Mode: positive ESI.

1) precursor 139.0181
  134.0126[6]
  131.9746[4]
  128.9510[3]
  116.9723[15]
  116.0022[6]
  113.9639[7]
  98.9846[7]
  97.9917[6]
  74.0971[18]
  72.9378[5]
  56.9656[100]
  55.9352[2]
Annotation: Likely inorganic or metal-containing ion. Estimated probability 0.80. Elutes at 6.6 min.

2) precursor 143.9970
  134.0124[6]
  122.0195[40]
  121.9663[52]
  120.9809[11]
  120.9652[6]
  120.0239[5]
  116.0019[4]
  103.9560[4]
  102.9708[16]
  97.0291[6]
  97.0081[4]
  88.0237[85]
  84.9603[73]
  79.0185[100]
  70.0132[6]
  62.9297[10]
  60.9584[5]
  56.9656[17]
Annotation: Small ions: 97.0291 C5H5O2+, 79.0185 C5H3O+. Elutes at 6.7 min.

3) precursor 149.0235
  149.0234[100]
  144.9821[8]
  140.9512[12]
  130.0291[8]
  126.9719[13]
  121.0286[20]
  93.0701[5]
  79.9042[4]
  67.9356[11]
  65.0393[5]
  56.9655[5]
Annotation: Ion formula C8H5O3+; adduct and structure open. A better scan would help confirm this. Elutes at 6.9 min.

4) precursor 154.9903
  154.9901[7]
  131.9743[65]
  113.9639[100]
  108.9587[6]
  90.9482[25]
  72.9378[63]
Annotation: Likely inorganic or metal-containing ion. Estimated probability 0.80. Elutes at 6.9 min.

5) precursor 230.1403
  230.1401[100] = C12H16N5+ precursor
  195.0060[6]
  181.8559[6]
  155.0091[7]
  148.0869[15] = C8H10N3+ (loss of C4H6N2)
  124.0875[7] = C6H10N3+ (loss of C6H6N2)
Annotation: Ion formula C12H16N5+; adduct and structure open. A better scan would help confirm this. Estimated probability 0.95. Elutes at 6.9 min.

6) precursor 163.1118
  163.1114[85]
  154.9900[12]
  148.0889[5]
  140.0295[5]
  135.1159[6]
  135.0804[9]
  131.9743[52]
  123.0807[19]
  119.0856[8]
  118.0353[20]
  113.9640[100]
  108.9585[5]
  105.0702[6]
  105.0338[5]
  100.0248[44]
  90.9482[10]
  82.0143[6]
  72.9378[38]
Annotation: Best ion formula, uncertain: C11H15O+. A better scan would help confirm this. Much of the strong signal is not assigned to this ion. Elutes at 7.0 min.

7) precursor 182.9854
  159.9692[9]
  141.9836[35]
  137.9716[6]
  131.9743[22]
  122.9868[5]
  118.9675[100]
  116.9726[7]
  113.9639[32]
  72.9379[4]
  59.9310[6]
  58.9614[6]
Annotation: Likely inorganic or metal-containing ion. Estimated probability 0.80. Elutes at 7.0 min.

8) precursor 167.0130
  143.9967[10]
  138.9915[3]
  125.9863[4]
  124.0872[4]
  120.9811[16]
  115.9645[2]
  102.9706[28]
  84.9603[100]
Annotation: Likely inorganic or metal-containing ion. Estimated probability 0.80. Elutes at 7.0 min.

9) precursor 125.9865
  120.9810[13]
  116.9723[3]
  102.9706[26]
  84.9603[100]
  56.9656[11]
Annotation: Likely calcium adduct ion: CaC3H4NO2+. Estimated probability 0.65. Elutes at 7.1 min.

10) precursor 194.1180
  194.1176[100] = C11H16NO2+ precursor
  167.0701[3]
  148.9770[4]
  136.0476[4]
  135.0441[63] = C8H7O2+ (loss of C3H9N)
  130.9771[3]
  129.9791[3]
  116.9681[3]
  112.9672[6]
  111.9692[5]
  58.0659[20] = C3H8N+ (loss of C8H8O2)
  56.8918[2]
Annotation: Ion formula C11H16NO2+; adduct and structure open. A better scan would help confirm this. Estimated probability 0.97. Elutes at 7.1 min.
Ranked candidates for C11H16NO2 [M]+: (4-carboxyphenyl)methyl-trimethylazanium, C[N+](C)(C)Cc1ccc(C(=O)O)cc1, p=0.47 | other, p=0.53

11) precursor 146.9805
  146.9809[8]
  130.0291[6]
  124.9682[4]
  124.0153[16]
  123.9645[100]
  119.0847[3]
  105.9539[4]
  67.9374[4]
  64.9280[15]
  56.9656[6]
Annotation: Likely inorganic or metal-containing ion. Estimated probability 0.80. Elutes at 7.2 min.

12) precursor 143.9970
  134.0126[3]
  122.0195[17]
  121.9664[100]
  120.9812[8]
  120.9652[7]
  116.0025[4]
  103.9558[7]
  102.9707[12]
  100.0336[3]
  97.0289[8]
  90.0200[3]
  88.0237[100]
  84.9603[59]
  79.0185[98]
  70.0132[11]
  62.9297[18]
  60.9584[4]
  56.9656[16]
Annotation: Small ions: 97.0289 C5H5O2+, 79.0185 C5H3O+. Elutes at 7.2 min.

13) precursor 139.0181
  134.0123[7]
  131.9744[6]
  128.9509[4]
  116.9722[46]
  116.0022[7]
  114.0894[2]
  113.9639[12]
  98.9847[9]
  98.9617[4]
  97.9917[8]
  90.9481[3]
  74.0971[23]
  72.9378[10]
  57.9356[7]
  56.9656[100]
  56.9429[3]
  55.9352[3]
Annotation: Likely inorganic or metal-containing ion. Estimated probability 0.80. Elutes at 7.2 min.

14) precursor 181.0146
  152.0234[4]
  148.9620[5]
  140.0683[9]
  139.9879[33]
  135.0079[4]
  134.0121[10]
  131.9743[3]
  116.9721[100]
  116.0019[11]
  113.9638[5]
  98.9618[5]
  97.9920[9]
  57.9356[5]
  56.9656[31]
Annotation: Likely inorganic or metal-containing ion. Estimated probability 0.80. Elutes at 7.2 min.

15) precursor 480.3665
  480.3657[100] = C26H51NNaO5+ precursor
  292.2248[29] = C16H31NNaO2+ (loss of C10H20O3)
  209.8462[3]
  148.1506[3]
  137.0115[3]
  117.9391[3]
  79.0441[2]
Annotation: Best ion formula, uncertain: C26H51NNaO5+. Estimated probability 0.50. Elutes at 7.4 min.

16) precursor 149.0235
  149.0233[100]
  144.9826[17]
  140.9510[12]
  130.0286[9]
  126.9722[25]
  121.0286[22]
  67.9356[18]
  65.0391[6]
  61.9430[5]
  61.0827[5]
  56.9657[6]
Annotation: Ion formula C8H5O3+; adduct and structure open. A better scan would help confirm this. Elutes at 7.4 min.

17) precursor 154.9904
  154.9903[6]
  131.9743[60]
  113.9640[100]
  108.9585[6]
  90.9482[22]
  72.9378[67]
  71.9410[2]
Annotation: Likely inorganic or metal-containing ion. Estimated probability 0.80. Elutes at 7.4 min.

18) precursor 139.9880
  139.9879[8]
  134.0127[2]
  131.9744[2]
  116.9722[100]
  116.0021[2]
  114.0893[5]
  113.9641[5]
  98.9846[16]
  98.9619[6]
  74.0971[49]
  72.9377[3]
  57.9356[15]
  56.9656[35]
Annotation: Likely inorganic or metal-containing ion. A better scan would help confirm this. Estimated probability 0.78. Elutes at 7.4 min.

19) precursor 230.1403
  230.1399[100] = C12H16N5+ precursor
  148.0873[13] = C8H10N3+ (loss of C4H6N2)
  124.0867[12] = C6H10N3+ (loss of C6H6N2)
  83.0612[5] = C4H7N2+ (loss of C8H9N3)
  66.9417[5]
Annotation: Best ion formula, uncertain: C12H16N5+. Estimated probability 0.64. Elutes at 7.4 min.

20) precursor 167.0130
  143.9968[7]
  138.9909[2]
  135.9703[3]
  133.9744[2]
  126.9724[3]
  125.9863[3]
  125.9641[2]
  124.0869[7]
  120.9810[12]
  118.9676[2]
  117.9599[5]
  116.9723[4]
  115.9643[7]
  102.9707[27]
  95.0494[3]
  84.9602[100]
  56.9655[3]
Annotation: Likely inorganic or metal-containing ion. Estimated probability 0.80. Elutes at 7.5 min.

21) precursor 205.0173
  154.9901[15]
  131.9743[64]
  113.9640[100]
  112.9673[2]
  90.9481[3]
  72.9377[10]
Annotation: Likely inorganic or metal-containing ion. Estimated probability 0.80. Elutes at 7.5 min.

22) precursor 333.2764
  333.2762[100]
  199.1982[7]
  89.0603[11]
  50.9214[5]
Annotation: Best ion formula, uncertain: C20H38NaO2+. Elutes at 7.5 min.

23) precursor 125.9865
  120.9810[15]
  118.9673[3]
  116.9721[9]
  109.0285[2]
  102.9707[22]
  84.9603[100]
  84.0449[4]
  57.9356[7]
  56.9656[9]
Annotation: Likely calcium adduct ion: CaC3H4NO2+. Estimated probability 0.65. Elutes at 7.6 min.

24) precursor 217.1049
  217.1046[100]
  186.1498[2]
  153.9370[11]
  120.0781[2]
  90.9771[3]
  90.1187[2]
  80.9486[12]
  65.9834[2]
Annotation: Likely inorganic or metal-containing ion. Estimated probability 0.80. Elutes at 7.6 min.

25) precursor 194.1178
  194.1176[100] = C11H16NO2+ precursor
  146.0384[3]
  136.0472[3]
  135.0441[57] = C8H7O2+ (loss of C3H9N)
  130.9774[9]
  129.9791[9]
  116.9683[4]
  112.9670[10]
  111.9688[12]
  107.0491[3] = C7H7O+ (loss of C4H9NO)
  71.9410[3]
  58.0659[20] = C3H8N+ (loss of C8H8O2)
Annotation: Ion formula C11H16NO2+; adduct and structure open. A better scan would help confirm this. Estimated probability 0.97. Elutes at 7.6 min.
Ranked candidates for C11H16NO2 [M]+: (4-carboxyphenyl)methyl-trimethylazanium, C[N+](C)(C)Cc1ccc(C(=O)O)cc1, p=0.47 | other, p=0.53

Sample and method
Acquired on: Q Exactive
Study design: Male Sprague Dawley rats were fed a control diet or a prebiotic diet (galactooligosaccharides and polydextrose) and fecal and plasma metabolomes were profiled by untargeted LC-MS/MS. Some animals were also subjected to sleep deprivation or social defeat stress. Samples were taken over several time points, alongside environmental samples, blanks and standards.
Strain: Sprague Dawley
Method: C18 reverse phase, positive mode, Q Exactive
Extract: methanol-water methanol-water (1:1)
Run type: medium control
Title: ONR Primary - Stool and Plasma
Tags: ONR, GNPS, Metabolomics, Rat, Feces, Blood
